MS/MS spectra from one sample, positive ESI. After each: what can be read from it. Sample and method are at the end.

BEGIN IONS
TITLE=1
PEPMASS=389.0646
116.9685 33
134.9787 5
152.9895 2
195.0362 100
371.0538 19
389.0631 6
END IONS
Possibly a dimer of the ion at 195.0362. Precursor loses H2O to 371.0538. No formula scored well. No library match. tR 11.2 min.

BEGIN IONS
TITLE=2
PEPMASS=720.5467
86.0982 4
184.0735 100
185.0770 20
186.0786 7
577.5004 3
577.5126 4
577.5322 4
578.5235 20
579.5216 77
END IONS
Tentative composition C39H77NO8P+. The selected precursor is its M+2 isotope peak. tR 6.8 min.

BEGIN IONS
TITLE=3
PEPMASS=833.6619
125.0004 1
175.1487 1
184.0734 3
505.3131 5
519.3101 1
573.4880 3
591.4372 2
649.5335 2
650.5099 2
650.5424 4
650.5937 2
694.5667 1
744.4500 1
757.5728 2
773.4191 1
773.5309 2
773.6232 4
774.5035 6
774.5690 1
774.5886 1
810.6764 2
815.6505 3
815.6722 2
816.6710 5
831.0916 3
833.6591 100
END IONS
Precursor loses H2O to 815.6505, C3H9N to 774.5886. No formula scored well. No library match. tR 9.7 min.

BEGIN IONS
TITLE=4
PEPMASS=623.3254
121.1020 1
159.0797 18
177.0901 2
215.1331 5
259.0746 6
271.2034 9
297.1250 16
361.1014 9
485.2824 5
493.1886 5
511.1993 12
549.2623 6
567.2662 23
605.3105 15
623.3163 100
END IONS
Precursor loses C4H8 to 567.2662. By mass alone: 121.1020 C9H13+. No formula scored well. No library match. tR 7.3 min.

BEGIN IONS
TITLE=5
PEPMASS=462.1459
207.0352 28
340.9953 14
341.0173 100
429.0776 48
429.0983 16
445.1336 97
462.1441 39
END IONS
Reads as siloxane background ion. tR 6.0 min.

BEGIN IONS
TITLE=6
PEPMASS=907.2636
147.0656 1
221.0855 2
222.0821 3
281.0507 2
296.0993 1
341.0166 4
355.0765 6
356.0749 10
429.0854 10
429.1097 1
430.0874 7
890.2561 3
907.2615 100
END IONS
Reads as siloxane background ion. tR 9.4 min.

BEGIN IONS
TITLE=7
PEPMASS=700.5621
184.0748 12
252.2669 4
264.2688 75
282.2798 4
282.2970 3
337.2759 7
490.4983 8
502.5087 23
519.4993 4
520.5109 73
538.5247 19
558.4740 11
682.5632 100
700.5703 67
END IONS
Tentative composition C40H76NO8+. Likely class: Sphingolipids. The selected precursor is its M+2 isotope peak. tR 5.9 min.

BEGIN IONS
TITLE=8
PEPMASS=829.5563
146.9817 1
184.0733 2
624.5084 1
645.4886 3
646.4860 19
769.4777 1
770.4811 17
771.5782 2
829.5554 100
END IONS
Probably PC 38:6, C46H80NO8P, as [M+Na]+. The selected precursor is its M+1 isotope peak. tR 6.0 min.

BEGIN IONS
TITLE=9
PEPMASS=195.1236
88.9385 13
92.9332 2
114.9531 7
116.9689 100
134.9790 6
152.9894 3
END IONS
Reads as inorganic or metal-containing ion. tR 14.0 min.

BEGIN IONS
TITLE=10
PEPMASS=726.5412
175.1460 1
305.2946 2
337.2731 57 C21H37O3+
388.2571 3
390.2764 22 C20H41NO4P+
460.2778 2
585.5203 26
708.5471 2
726.5450 100 precursor
END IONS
Likely formula C41H76NO7P ([M+H]+, ion C41H77NO7P+). This scan alone may not settle the call. tR 6.8 min.

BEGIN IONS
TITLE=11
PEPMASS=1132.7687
262.2502 4
262.2642 4
264.2698 4 C18H34N+
610.5960 16
628.6024 74 C42H78NO2+
646.6144 15 C42H80NO3+
646.6459 2
790.6313 2
790.6631 3
808.6641 3
952.7039 24
970.6951 2
970.7478 4
1114.7642 86 C60H108NO17+ (loss of H2O)
1132.7705 100 precursor
END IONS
Likely formula C60H109NO18 ([M+H]+, ion C60H110NO18+). tR 7.1 min.
Structure candidates for C60H109NO18 [M+H]+, most likely first: CCCCCCCCCC=CCCC=CC(O)C(COC1OC(CO)C(OC2OC(CO)C(OC3OC(CO)C(O)C(O)C3O)C(O)C2O)C(O)C1O)NC(=O)CCCCCCCCCCCC=CCCCCCCCCCC, p=16%; CCC=CCCC=CCCC=CC(O)C(COC1OC(CO)C(OC2OC(CO)C(OC3OC(CO)C(O)C(O)C3O)C(O)C2O)C(O)C1O)NC(=O)CCCCCCCCCCCCCCCCCCCCCCCCCC, p=7%; CC=CCCC=CCCC=CC(O)C(COC1OC(CO)C(OC2OC(CO)C(OC3OC(CO)C(O)C(O)C3O)C(O)C2O)C(O)C1O)NC(=O)CCCCCCCCCCCCCCCCCCCCCCCCCCC, p=5%; not listed, p=72%

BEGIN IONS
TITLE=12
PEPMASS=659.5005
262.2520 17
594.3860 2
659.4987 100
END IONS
Tentative composition C39H72KO5+. This ion alone may not settle the call. tR 8.1 min.

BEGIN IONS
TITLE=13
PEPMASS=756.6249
184.0741 26 C5H15NO4P+
236.2382 32 C16H30N+
254.2441 6
264.2654 3
338.2796 2
339.2831 2
363.2927 10 C26H37N+•
364.2947 28
365.2940 15 C22H39NO3+•
392.2947 7
392.3286 4 C21H47NO3P+
393.3007 16
394.2993 5
488.3068 3
546.5591 4
558.5625 16 C38H72NO+
560.5806 4
576.5718 49 C38H74NO2+
594.5873 12
605.5291 2
615.5660 45
615.5946 2
738.6253 100
738.6777 4
754.1494 7
END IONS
Tentative composition C44H87NO6P+. This ion alone may not settle the call. tR 7.4 min.

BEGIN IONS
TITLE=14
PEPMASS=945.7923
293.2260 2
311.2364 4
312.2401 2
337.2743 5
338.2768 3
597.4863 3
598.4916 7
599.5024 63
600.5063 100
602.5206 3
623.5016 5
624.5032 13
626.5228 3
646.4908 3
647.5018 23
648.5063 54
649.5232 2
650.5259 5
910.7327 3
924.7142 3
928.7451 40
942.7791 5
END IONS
Tentative composition C62H105O6+. tR 9.9 min.

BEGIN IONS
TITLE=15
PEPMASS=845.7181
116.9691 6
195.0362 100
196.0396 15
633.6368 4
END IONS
Tentative composition C49H99NO7P+. The selected precursor is its M+1 isotope peak. tR 8.9 min.

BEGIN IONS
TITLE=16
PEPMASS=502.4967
236.2347 2
264.2685 100 C18H34N+
361.2762 32
502.5014 70 precursor
END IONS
Tentative composition C34H64NO+. tR 5.8 min.

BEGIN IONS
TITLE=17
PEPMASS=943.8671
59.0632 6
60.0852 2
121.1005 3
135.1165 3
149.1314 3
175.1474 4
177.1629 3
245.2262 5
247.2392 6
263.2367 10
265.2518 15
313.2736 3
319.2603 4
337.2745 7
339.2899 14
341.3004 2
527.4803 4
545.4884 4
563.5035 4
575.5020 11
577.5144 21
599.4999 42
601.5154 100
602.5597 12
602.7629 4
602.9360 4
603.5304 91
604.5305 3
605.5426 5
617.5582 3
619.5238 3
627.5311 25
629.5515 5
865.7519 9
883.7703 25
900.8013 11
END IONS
Tentative composition C61H115O6+. tR 10.4 min.

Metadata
Source: Homo sapiens
Study design: Plasma from obese breast cancer survivors in a clinical weight loss study (low carbohydrate or low fat diet) was profiled by LC-MS, alongside rat plasma and mammary fat pad tissue from a parallel weight loss model.
This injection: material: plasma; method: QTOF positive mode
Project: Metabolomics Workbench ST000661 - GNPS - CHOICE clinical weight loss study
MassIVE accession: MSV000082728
